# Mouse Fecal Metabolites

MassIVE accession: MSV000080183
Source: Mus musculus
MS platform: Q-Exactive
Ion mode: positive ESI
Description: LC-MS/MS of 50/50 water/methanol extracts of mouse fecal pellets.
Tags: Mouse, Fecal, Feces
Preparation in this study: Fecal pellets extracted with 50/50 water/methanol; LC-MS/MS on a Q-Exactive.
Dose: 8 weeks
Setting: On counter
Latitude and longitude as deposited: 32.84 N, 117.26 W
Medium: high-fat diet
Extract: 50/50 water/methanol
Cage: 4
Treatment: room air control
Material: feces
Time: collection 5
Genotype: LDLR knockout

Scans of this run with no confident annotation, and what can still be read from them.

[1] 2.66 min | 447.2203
HIGH [over 25%]: 86.096 [C5H12N+] 188.071 [C11H10NO2+] 205.097 [C11H13N2O2+] 215.139 [C10H19N2O3+]
MID [5 to 25%]: 70.065 [C4H8N+] 72.081 [C4H10N+] 84.044 [C4H6NO+] 87.100 102.055 [C4H8NO2+] 120.081 [C8H10N+] 130.065 [C9H8N+] 132.081 [C9H10N+] 132.102 [C6H14NO2+] 136.076 [C8H10NO+] 146.060 [C9H8NO+] 157.060 [C6H9N2O3+] 159.091 [C10H11N2+] 166.086 [C9H12NO2+] 187.087 [C11H11N2O+] 189.074 193.097 [C10H13N2O2+] 197.129 [C10H17N2O2+] 243.133 [C11H19N2O4+] 270.122 [C15H16N3O2+] 324.131 [C15H20N2O6+•]
LOW [up to 5%]: 110.071 [C5H8N3+] 193.134 [C11H17N2O+] 279.133 [C14H19N2O4+]
Interpretation: [M+H]+ of C22H30N4O6; a weak lead is CCC(C)C(NC(=O)C(N)CCC(=O)O)C(=O)NC(Cc1c[nH]c2ccccc12)C(=O)O or something close to it. Confidence 0.52.

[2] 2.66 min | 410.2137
HIGH [over 25%]: 86.096 [C5H12N+] 120.081 [C8H10N+] 138.091 [C8H12NO+] 180.102 [C10H14NO2+] 233.165 [C14H21N2O+] 274.143 [C16H20NO3+] 287.105 [C12H19N2O4S+]
MID [5 to 25%]: 70.065 [C4H8N+] 72.081 [C4H10N+] 87.100 107.049 [C7H7O+] 110.071 [C5H8N3+] 118.086 [C5H12NO2+] 121.084 128.107 [C7H14NO+] 136.076 [C8H10NO+] 137.079 150.058 [C5H12NO2S+] 162.091 [C10H12NO+] 168.102 [C9H14NO2+] 181.106 234.168 250.126 [C14H20NOS+] 250.162 [C15H24NS+] 261.159 [C15H21N2O2+]
LOW [up to 5%]: 102.055 [C4H8NO2+] 108.081 [C7H10N+] 132.102 [C6H14NO2+]
Interpretation: Best ion formula, uncertain: C20H32N3O4S+. This scan alone may not settle the call. Confidence 0.60.

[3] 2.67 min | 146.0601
HIGH [over 25%]: 118.065 [C8H8N+] 146.060 [C9H8NO+ (precursor)]
MID [5 to 25%]: 84.081 91.054 [C7H7+] 119.069 123.964 130.086
LOW [up to 5%]: 84.044 121.966 130.050
Interpretation: The ion is C9H8NO+. This scan alone may not settle the call. Confidence 0.96.

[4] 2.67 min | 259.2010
HIGH [over 25%]: 86.096 [C5H12N+] 146.118 [C7H16NO2+]
MID [5 to 25%]: 87.100 223.144 241.155
LOW [up to 5%]: 69.070 [C5H9+] 84.081 120.081 126.091 139.112 147.122 154.122 157.122 197.084 259.201 [C13H27N2O3+ (precursor)]
Interpretation: [M+H]+ of C13H26N2O3; probably Leu-leu-ome, COC(=O)C(CC(C)C)NC(=O)C(N)CC(C)C or a near isomer. Confidence 0.74.
Ranked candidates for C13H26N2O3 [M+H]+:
  Leu-leu-ome, COC(=O)C(CC(C)C)NC(=O)C(N)CC(C)C: 0.50
  not listed: 0.50

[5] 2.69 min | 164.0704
HIGH [over 25%]: 120.081 [C8H10N+] 136.076 [C8H10NO+] 164.070 [C9H10NO2+ (precursor)]
MID [5 to 25%]: 137.079 148.076
LOW [up to 5%]: 91.054 [C7H7+] 93.070 95.049 95.085 103.054 105.070 119.086 123.044 131.049 139.982 140.071 147.117
Interpretation: [M+H-H2O]+ of C9H11NO3; a weak lead is Tyrosine, NC(Cc1ccc(O)cc1)C(=O)O or something close to it. Confidence 0.57.
Ranked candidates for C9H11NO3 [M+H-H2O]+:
  Tyrosine, NC(Cc1ccc(O)cc1)C(=O)O: 0.07
  3-Hydroxyphenylalanine, NC(Cc1cccc(O)c1)C(=O)O: 0.03
  not listed: 0.90

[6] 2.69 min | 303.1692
HIGH [over 25%]: 124.076 [C7H10NO+] 180.102 [C10H14NO2+]
MID [5 to 25%]: 181.105
LOW [up to 5%]: 86.096 120.081 125.079 138.091 164.070 303.168 [C17H23N2O3+ (precursor)]
Interpretation: Best ion formula, uncertain: C17H23N2O3+. Confidence 0.53.

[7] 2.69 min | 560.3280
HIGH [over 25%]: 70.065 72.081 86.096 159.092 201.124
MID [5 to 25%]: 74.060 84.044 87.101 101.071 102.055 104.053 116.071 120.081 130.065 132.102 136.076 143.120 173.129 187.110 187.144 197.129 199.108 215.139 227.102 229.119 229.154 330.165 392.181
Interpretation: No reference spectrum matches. Formula: undetermined. Low-mass fragments fit 159.092 C10H11N2+, 130.065 C9H8N+, 120.081 C8H10N+, 116.071 C5H10NO2+, 102.055 C4H8NO2+, 101.071 C4H9N2O+, 86.096 C5H12N+, 84.044 C4H6NO+, 74.060 C3H8NO+, 72.081 C4H10N+, 70.065 C4H8N+. Possible markers: 159.092 (tryptophan immonium), 120.081 (phenylalanine immonium), 86.096 (leucine or isoleucine immonium).

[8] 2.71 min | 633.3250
HIGH [over 25%]: 70.065 [C4H8N+] 86.096 [C5H12N+] 101.071 [C4H9N2O+] 120.081 [C8H10N+] 199.108 [C9H15N2O3+] 227.102
MID [5 to 25%]: 72.081 [C4H10N+] 84.044 [C4H6NO+] 102.055 [C4H8NO2+] 104.053 130.065 [C9H8N+] 136.076 [C8H10NO+] 143.118 [C7H15N2O+] 149.071 [C8H9N2O+] 159.092 [C10H11N2+] 170.060 [C11H8NO+] 187.108 [C8H15N2O3+] 196.145 [C10H18N3O+] 197.129 [C10H17N2O2+] 215.139 [C10H19N2O3+] 225.123 [C11H17N2O3+] 228.105 229.154 [C11H21N2O3+] 237.123 [C12H17N2O3+] 290.131 [C6H20N5O8+] 299.170 374.170 [C19H24N3O5+] 463.219 [C22H31N4O7+]
Interpretation: C30H45N6O9+; most likely C30H44N6O9 as [M+H]+. No structure assigned. Confidence 0.86.
